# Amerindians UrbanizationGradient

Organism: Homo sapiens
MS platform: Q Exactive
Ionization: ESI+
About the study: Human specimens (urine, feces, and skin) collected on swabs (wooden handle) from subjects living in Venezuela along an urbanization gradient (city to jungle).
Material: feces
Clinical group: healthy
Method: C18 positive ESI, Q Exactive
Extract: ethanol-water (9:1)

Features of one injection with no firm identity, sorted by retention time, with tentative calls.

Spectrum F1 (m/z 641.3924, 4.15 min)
55.055 ... 2
83.086 ... 5 C6H11+
126.091 ... 10 C7H12NO+
150.092 ... 3
164.107 ... 56 C10H14NO+
165.111 ... 2
166.086 ... 32 C9H12NO2+
168.102 ... 3
180.102 ... 23 C10H14NO2+
181.106 ... 2
206.118 ... 86 C12H16NO2+
207.121 ... 4
222.113 ... 9 C12H16NO3+
223.116 ... 5
224.128 ... 100 C12H18NO3+
225.132 ... 5
289.190 ... 8 C17H25N2O2+
301.154 ... 6 C17H21N2O3+
303.170 ... 5 C17H23N2O3+
331.201 ... 3
349.212 ... 58 C19H29N2O4+
350.215 ... 5
Annotation: Ion C35H53N4O7+, likely [M+H]+ of C35H52N4O7; structure open.

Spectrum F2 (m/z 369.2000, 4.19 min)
55.055 ... 18 C4H7+
67.055 ... 33 C5H7+
69.070 ... 43 C5H9+
74.072 ... 53
79.054 ... 19 C6H7+
81.070 ... 57 C6H9+
83.086 ... 27 C6H11+
85.065 ... 23 C5H9O+
93.070 ... 48 C7H9+
95.086 ... 68 C7H11+
97.101 ... 23 C7H13+
99.081 ... 28 C6H11O+
105.070 ... 27 C8H9+
107.086 ... 52 C8H11+
109.101 ... 35 C8H13+
119.086 ... 38 C9H11+
121.101 ... 39
123.080 ... 18 C8H11O+
125.096 ... 31 C8H13O+
131.085 ... 22 C10H11+
133.101 ... 29 C10H13+
135.117 ... 22
145.101 ... 25 C11H13+
147.117 ... 32 C11H15+
149.096 ... 19 C10H13O+
149.132 ... 19 C11H17+
159.117 ... 23 C12H15+
161.133 ... 21 C12H17+
173.132 ... 18 C13H17+ loss of C8H13NaO4
276.203 ... 25
277.216 ... 20 C18H29O2+ loss of C3HNaO2
295.226 ... 19
297.184 ... 23
315.195 ... 33
333.205 ... 42
369.203 ... 100 precursor
Annotation: Ion formula probably C21H30NaO4+. A better scan would help confirm this.

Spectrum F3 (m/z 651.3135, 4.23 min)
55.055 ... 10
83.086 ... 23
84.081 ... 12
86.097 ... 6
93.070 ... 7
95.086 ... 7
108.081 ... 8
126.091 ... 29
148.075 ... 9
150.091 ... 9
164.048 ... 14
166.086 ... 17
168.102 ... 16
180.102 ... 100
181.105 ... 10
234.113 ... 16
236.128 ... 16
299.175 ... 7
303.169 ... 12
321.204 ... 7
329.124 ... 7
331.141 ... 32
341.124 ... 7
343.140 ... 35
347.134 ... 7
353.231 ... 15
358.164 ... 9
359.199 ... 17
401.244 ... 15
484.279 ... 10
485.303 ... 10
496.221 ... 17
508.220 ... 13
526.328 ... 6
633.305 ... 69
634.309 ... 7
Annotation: Ranked ion formulas (unconfirmed): C32H47N2O12+ 0.15. Neutral losses: H2O to 633.305. By mass alone: 108.081 C7H10N+, 95.086 C7H11+, 93.070 C7H9+, 86.097 C5H12N+, 84.081 C5H10N+, 83.086 C6H11+, 55.055 C4H7+.

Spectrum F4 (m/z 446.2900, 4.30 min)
55.055 ... 4 C4H7+
67.055 ... 3
69.070 ... 4
79.054 ... 2
81.070 ... 7 C6H9+
83.049 ... 2
83.086 ... 4 C6H11+
93.070 ... 4 C7H9+
95.086 ... 6 C7H11+
99.044 ... 4 C5H7O2+
100.076 ... 7 C5H10NO+
101.060 ... 10 C5H9O2+
105.070 ... 3
107.086 ... 5 C8H11+
109.101 ... 4
118.086 ... 13 C5H12NO2+
119.085 ... 3
121.101 ... 4
126.091 ... 3
131.086 ... 2
133.101 ... 4
135.117 ... 2
145.101 ... 2
180.102 ... 3
181.104 ... 5
197.136 ... 11
262.180 ... 4
285.176 ... 3
293.192 ... 6
311.203 ... 8 C21H27O2+ loss of C5H13NO3
322.201 ... 10 C18H28NO4+ loss of C8H12O
327.223 ... 4
394.296 ... 2
428.283 ... 100 C26H38NO4+ loss of H2O
429.287 ... 10
446.292 ... 3 precursor
Annotation: Ion formula probably C26H40NO5+. Another ion of the same compound would help confirm this.

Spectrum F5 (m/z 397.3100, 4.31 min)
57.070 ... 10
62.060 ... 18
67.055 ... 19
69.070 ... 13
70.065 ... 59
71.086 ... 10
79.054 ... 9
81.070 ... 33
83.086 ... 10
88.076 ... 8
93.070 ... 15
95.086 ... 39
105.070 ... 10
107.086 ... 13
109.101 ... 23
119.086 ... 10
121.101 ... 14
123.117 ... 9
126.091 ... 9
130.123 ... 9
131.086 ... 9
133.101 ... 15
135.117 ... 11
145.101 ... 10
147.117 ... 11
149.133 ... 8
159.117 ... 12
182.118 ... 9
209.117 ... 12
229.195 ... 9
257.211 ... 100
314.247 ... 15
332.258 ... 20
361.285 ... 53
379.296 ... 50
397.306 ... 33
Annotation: By mass alone: 159.117 C12H15+, 149.133 C11H17+, 147.117 C11H15+, 145.101 C11H13+, 133.101 C10H13+, 131.086 C10H11+, 123.117 C9H15+, 119.086 C9H11+, 109.101 C8H13+, 107.086 C8H11+, 105.070 C8H9+, 95.086 C7H11+, 93.070 C7H9+, 88.076 C4H10NO+, 83.086 C6H11+, 81.070 C6H9+, 79.054 C6H7+, 71.086 C5H11+, 70.065 C4H8N+, 69.070 C5H9+, 67.055 C5H7+, 62.060 C2H8NO+, 57.070 C4H9+. Commonly read as 70.065 (proline immonium), though other structures fit.

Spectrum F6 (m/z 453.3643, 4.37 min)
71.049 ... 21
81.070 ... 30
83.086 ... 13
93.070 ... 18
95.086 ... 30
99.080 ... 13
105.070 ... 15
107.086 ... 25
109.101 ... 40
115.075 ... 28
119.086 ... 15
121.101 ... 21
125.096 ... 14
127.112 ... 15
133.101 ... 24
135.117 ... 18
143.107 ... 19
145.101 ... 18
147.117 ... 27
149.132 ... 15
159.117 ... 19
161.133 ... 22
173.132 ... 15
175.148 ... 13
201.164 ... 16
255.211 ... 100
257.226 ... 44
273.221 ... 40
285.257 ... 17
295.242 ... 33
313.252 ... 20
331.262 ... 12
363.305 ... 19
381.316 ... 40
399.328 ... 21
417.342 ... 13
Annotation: Neutral losses: 2 H2O to 417.342. By mass alone: 173.132 C13H17+, 161.133 C12H17+, 159.117 C12H15+, 149.132 C11H17+, 147.117 C11H15+, 145.101 C11H13+, 133.101 C10H13+, 119.086 C9H11+, 109.101 C8H13+, 107.086 C8H11+, 105.070 C8H9+, 95.086 C7H11+, 93.070 C7H9+, 83.086 C6H11+, 81.070 C6H9+.

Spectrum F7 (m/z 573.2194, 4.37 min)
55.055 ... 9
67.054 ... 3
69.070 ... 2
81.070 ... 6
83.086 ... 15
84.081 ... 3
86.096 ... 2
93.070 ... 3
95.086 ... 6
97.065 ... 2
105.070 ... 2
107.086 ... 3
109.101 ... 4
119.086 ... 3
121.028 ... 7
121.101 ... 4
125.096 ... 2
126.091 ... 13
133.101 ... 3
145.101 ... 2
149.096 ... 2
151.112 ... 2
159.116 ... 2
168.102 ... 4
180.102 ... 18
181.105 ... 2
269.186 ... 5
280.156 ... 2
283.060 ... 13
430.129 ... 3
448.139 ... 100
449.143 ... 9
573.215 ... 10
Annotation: By mass alone: 95.086 C7H11+, 83.086 C6H11+, 81.070 C6H9+, 55.055 C4H7+.

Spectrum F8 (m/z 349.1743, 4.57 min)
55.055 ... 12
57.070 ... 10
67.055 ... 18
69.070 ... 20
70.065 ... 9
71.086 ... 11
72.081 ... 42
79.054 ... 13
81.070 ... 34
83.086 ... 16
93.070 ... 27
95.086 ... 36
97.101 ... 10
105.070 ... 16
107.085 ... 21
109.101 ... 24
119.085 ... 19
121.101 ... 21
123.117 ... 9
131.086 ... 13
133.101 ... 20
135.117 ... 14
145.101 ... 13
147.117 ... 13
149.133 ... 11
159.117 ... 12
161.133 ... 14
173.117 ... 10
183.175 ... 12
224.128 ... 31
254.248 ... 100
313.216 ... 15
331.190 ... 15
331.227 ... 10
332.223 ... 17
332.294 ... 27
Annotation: By mass alone: 161.133 C12H17+, 159.117 C12H15+, 149.133 C11H17+, 147.117 C11H15+, 145.101 C11H13+, 133.101 C10H13+, 131.086 C10H11+, 123.117 C9H15+, 119.085 C9H11+, 109.101 C8H13+, 107.085 C8H11+, 105.070 C8H9+, 97.101 C7H13+, 95.086 C7H11+, 93.070 C7H9+, 83.086 C6H11+, 81.070 C6H9+, 79.054 C6H7+, 72.081 C4H10N+, 71.086 C5H11+, 70.065 C4H8N+, 69.070 C5H9+, 67.055 C5H7+, 57.070 C4H9+, 55.055 C4H7+.

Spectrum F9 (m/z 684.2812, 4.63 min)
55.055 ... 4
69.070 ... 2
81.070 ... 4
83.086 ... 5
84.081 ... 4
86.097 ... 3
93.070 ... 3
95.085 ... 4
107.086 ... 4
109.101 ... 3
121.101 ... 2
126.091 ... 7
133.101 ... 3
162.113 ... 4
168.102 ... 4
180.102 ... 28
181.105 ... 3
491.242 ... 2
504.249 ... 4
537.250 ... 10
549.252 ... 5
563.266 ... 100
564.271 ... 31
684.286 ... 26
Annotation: Ranked ion formulas (unconfirmed): C39H42NO10+ 0.12. By mass alone: 83.086 C6H11+.

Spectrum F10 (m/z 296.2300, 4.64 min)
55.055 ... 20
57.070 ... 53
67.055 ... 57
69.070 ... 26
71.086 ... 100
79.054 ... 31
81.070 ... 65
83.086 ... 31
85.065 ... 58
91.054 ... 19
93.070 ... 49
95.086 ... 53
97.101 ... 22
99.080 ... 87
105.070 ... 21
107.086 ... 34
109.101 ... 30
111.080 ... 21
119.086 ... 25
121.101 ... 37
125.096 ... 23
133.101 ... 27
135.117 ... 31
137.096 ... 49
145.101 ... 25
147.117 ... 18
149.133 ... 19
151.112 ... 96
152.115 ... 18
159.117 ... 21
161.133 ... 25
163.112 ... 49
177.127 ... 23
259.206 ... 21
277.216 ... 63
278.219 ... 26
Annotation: The ion is C18H31O3+. The selected precursor is its M+1 isotope peak.

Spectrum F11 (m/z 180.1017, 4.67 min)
56.965 ... 19
58.066 ... 1 C3H8N+ loss of C7H6O2
67.054 ... 2 C5H7+ loss of C5H7NO2
79.054 ... 2 C6H7+ loss of C4H7NO2
81.070 ... 3 C6H9+ loss of C4H5NO2
83.049 ... 1 C5H7O+ loss of C5H7NO
91.054 ... 3 C7H7+ loss of C3H7NO2
93.070 ... 3 C7H9+ loss of C3H5NO2
95.049 ... 1 C6H7O+ loss of C4H7NO
95.086 ... 3 C7H11+ loss of C3H3NO2
97.991 ... 8
105.070 ... 3 C8H9+ loss of C2H5NO2
107.085 ... 1 C8H11+ loss of C2H3NO2
109.101 ... 1 C8H13+ loss of C2HNO2
110.097 ... 2 C7H12N+ loss of C3H2O2
116.002 ... 6
119.049 ... 1 C8H7O+ loss of C2H7NO
119.086 ... 4 C9H11+ loss of CH3NO2
120.053 ... 2
120.081 ... 12 C8H10N+ loss of C2H4O2
121.065 ... 3 C8H9O+ loss of C2H5NO
121.089 ... 8
121.101 ... 3
133.101 ... 3
134.012 ... 1
134.096 ... 2 C9H12N+ loss of CH2O2
135.117 ... 1
136.112 ... 3 C9H14N+ loss of CO2
138.091 ... 15 C8H12NO+ loss of C2H2O
147.044 ... 1
161.060 ... 1
161.096 ... 1
161.133 ... 2
162.091 ... 6 C10H12NO+ loss of H2O
163.112 ... 1
180.102 ... 100 precursor
Annotation: The ion is C10H14NO2+.

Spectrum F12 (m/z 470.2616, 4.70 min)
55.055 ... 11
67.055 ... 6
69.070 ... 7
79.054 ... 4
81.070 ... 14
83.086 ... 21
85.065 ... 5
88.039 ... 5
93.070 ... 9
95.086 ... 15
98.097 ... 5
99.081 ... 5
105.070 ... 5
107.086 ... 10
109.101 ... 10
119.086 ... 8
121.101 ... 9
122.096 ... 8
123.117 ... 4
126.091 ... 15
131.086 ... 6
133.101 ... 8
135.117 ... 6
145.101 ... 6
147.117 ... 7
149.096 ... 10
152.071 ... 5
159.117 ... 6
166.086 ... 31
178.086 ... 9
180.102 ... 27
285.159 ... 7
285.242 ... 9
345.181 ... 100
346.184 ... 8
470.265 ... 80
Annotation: By mass alone: 159.117 C12H15+, 147.117 C11H15+, 145.101 C11H13+, 133.101 C10H13+, 131.086 C10H11+, 122.096 C8H12N+, 119.086 C9H11+, 109.101 C8H13+, 107.086 C8H11+, 105.070 C8H9+, 95.086 C7H11+, 93.070 C7H9+, 88.039 C3H6NO2+, 83.086 C6H11+, 81.070 C6H9+, 69.070 C5H9+, 67.055 C5H7+, 55.055 C4H7+.

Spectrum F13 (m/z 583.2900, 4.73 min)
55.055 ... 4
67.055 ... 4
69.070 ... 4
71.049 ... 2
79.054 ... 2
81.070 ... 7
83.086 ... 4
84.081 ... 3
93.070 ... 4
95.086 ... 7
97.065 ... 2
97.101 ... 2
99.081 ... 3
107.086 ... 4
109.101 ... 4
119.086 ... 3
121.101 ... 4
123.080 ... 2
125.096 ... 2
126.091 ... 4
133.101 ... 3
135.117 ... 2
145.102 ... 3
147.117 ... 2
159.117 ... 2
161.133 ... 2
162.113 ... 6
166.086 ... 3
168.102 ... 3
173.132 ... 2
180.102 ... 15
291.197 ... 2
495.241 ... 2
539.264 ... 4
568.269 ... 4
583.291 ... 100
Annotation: By mass alone: 161.133 C12H17+, 159.117 C12H15+, 147.117 C11H15+, 145.102 C11H13+, 133.101 C10H13+, 119.086 C9H11+, 109.101 C8H13+, 107.086 C8H11+, 97.101 C7H13+, 95.086 C7H11+, 93.070 C7H9+, 84.081 C5H10N+, 83.086 C6H11+, 81.070 C6H9+, 79.054 C6H7+, 69.070 C5H9+, 67.055 C5H7+, 55.055 C4H7+. Commonly read as 84.081 (lysine or pipecolate immonium), though other structures fit.

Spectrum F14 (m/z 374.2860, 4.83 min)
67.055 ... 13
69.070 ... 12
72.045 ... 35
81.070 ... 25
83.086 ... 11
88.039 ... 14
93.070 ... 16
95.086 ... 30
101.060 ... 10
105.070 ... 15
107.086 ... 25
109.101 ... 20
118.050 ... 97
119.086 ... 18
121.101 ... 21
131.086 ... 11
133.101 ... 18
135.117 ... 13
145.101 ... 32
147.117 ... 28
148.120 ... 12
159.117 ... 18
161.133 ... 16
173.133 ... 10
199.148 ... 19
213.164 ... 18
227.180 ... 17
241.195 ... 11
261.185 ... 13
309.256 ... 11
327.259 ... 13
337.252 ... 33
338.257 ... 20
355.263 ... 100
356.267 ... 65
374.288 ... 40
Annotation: By mass alone: 173.133 C13H17+, 161.133 C12H17+, 159.117 C12H15+, 147.117 C11H15+, 145.101 C11H13+, 133.101 C10H13+, 131.086 C10H11+, 119.086 C9H11+, 118.050 C4H8NO3+, 109.101 C8H13+, 107.086 C8H11+, 105.070 C8H9+, 95.086 C7H11+, 93.070 C7H9+, 88.039 C3H6NO2+, 83.086 C6H11+, 81.070 C6H9+, 72.045 C3H6NO+, 69.070 C5H9+, 67.055 C5H7+.

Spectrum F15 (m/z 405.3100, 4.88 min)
55.055 ... 7 C4H7+
67.055 ... 8 C5H7+
69.070 ... 31 C5H9+
72.081 ... 17 C4H10N+
81.070 ... 15 C6H9+
83.086 ... 14 C6H11+
93.070 ... 8 C7H9+
95.086 ... 13 C7H11+
105.070 ... 9 C8H9+
107.086 ... 10 C8H11+
109.101 ... 11 C8H13+
114.091 ... 54 C6H12NO+
119.086 ... 9 C9H11+
121.101 ... 10
123.055 ... 8 C6H7N2O+
131.118 ... 29 C6H15N2O+
133.101 ... 9 C10H13+
135.080 ... 13 C9H11O+
135.117 ... 9
145.101 ... 8 C11H13+
147.080 ... 8 C10H11O+
147.117 ... 10 C11H15+
149.096 ... 10 C10H13O+
149.132 ... 8 C11H17+
151.075 ... 33 C9H11O2+
159.117 ... 8 C12H15+
163.075 ... 36 C10H11O2+
175.112 ... 12 C12H15O+
247.205 ... 8 C17H27O+ loss of C7H14N2O2
257.190 ... 13 C18H25O+ loss of C6H16N2O2
265.216 ... 10 C17H29O2+ loss of C7H12N2O
275.200 ... 29 C18H27O2+ loss of C6H14N2O
325.253 ... 8 C23H33O+ loss of CH8N2O2
346.275 ... 12 C22H36NO2+ loss of C2H5NO
371.259 ... 12
405.311 ... 100 precursor
Annotation: Ion formula probably C24H41N2O3+. Another ion of the same compound would help confirm this.

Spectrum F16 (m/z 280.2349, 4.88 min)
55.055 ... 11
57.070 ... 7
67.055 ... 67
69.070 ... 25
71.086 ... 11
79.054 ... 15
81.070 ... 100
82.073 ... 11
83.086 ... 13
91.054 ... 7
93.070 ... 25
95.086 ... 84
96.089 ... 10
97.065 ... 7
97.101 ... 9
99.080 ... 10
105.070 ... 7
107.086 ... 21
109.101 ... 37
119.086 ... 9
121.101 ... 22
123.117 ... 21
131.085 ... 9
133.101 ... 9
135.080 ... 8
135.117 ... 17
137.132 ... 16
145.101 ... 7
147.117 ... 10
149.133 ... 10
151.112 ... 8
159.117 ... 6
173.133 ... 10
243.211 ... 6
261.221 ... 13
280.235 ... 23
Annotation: The ion is C18H31O2+. The selected precursor is its M+1 isotope peak.
